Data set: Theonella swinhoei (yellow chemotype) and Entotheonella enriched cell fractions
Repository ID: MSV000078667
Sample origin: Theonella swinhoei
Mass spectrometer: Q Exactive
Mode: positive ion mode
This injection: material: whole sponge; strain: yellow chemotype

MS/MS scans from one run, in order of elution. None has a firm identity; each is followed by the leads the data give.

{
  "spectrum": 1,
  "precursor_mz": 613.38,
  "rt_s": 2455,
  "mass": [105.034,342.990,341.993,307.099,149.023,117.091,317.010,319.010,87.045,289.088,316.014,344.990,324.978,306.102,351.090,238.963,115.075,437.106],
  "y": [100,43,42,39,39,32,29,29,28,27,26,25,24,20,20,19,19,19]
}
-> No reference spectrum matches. Formula: undetermined. Fragments with one fitting formula: 117.091 C6H13O2+, 115.075 C6H11O2+, 87.045 C4H7O2+.

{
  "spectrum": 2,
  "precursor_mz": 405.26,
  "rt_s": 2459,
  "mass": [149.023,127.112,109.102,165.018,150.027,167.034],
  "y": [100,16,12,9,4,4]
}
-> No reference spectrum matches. Formula: undetermined. Fragments with one fitting formula: 127.112 C8H15O+, 109.102 C8H13+.

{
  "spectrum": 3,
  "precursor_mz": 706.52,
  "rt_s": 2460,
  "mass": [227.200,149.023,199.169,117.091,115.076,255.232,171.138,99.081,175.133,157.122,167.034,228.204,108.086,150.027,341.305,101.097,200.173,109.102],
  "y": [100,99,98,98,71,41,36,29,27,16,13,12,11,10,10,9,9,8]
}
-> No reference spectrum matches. Formula: undetermined. Fragments with one fitting formula: 117.091 C6H13O2+, 115.076 C6H11O2+, 109.102 C8H13+, 101.097 C6H13O+, 99.081 C6H11O+.

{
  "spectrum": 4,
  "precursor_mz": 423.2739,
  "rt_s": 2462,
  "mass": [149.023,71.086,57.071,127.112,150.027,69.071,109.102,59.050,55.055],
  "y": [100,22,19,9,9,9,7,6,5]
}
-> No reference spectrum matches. Formula: undetermined. Fragments with one fitting formula: 127.112 C8H15O+, 109.102 C8H13+, 71.086 C5H11+, 69.071 C5H9+, 59.050 C3H7O+.

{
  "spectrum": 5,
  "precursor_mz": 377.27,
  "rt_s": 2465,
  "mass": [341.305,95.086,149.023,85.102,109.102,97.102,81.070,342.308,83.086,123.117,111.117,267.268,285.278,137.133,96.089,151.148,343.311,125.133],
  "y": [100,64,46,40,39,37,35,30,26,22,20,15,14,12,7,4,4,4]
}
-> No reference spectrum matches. Formula: undetermined. Fragments with one fitting formula: 123.117 C9H15+, 111.117 C8H15+, 109.102 C8H13+, 97.102 C7H13+, 95.086 C7H11+, 85.102 C6H13+, 83.086 C6H11+, 81.070 C6H9+.

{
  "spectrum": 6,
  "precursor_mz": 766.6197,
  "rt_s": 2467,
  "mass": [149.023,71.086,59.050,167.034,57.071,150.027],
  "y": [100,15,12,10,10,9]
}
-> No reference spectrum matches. Formula: undetermined. Fragments with one fitting formula: 71.086 C5H11+, 59.050 C3H7O+, 57.071 C4H9+.

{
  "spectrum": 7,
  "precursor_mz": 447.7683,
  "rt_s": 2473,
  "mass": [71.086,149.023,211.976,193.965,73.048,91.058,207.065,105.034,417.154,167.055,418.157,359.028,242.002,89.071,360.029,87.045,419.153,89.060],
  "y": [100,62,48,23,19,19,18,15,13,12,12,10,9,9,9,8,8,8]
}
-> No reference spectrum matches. Formula: undetermined. Fragments with one fitting formula: 89.071 C3H9N2O+, 89.060 C4H9O2+, 87.045 C4H7O2+, 71.086 C5H11+.

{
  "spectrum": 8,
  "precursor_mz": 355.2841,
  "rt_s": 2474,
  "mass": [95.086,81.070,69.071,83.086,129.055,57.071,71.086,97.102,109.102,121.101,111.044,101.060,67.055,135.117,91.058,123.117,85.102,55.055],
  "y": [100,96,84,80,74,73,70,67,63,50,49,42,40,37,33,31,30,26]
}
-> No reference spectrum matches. Formula: undetermined. Fragments with one fitting formula: 135.117 C10H15+, 129.055 C6H9O3+, 123.117 C9H15+, 121.101 C9H13+, 111.044 C6H7O2+, 109.102 C8H13+, 101.060 C5H9O2+, 97.102 C7H13+, 95.086 C7H11+, 85.102 C6H13+, 83.086 C6H11+, 81.070 C6H9+, 71.086 C5H11+, 69.071 C5H9+, 67.055 C5H7+.

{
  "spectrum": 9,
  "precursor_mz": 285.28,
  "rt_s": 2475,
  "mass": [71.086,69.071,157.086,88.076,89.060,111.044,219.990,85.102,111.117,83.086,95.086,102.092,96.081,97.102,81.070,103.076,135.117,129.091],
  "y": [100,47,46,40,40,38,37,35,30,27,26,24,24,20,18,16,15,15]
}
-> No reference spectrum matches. Formula: undetermined. Fragments with one fitting formula: 111.117 C8H15+, 103.076 C5H11O2+, 97.102 C7H13+, 89.060 C4H9O2+, 85.102 C6H13+, 83.086 C6H11+, 81.070 C6H9+, 71.086 C5H11+, 69.071 C5H9+. Possible markers: 89.060 (polyethylene glycol unit).

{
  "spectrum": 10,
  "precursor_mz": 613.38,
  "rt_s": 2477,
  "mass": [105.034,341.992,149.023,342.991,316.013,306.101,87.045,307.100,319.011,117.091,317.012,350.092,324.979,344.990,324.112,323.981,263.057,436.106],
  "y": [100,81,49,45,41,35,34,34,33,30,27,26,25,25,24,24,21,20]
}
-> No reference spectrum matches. Formula: undetermined. Fragments with one fitting formula: 117.091 C6H13O2+, 87.045 C4H7O2+.

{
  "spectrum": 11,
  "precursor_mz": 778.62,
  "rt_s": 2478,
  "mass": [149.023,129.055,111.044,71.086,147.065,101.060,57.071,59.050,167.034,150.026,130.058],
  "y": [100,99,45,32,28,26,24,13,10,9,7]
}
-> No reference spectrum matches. Formula: undetermined. Fragments with one fitting formula: 111.044 C6H7O2+, 101.060 C5H9O2+, 71.086 C5H11+, 59.050 C3H7O+, 57.071 C4H9+.

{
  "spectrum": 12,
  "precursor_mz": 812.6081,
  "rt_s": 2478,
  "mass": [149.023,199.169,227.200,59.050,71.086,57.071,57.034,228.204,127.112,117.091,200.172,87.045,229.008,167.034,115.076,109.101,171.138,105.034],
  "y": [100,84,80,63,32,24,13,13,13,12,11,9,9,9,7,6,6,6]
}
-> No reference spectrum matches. Formula: undetermined. Fragments with one fitting formula: 117.091 C6H13O2+, 115.076 C6H11O2+, 109.101 C8H13+, 87.045 C4H7O2+, 71.086 C5H11+, 59.050 C3H7O+, 57.071 C4H9+, 57.034 C3H5O+.

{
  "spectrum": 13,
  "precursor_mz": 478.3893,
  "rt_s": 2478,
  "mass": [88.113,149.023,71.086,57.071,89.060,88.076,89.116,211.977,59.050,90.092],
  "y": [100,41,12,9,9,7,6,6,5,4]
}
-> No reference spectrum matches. Formula: undetermined. Fragments with one fitting formula: 89.060 C4H9O2+, 88.113 C5H14N+, 88.076 C4H10NO+, 71.086 C5H11+, 57.071 C4H9+.

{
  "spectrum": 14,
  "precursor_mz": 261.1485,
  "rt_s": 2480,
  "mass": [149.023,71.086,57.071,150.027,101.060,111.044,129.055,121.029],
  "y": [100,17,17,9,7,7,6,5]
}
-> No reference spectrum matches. Formula: undetermined. Fragments with one fitting formula: 111.044 C6H7O2+, 101.060 C5H9O2+, 71.086 C5H11+.

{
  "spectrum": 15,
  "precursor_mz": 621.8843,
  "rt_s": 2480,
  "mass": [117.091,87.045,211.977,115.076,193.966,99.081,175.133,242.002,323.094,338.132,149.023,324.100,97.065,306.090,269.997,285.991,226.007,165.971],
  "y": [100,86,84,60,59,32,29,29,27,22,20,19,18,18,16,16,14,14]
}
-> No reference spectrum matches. Formula: undetermined. Fragments with one fitting formula: 117.091 C6H13O2+, 115.076 C6H11O2+, 99.081 C6H11O+, 97.065 C6H9O+, 87.045 C4H7O2+.
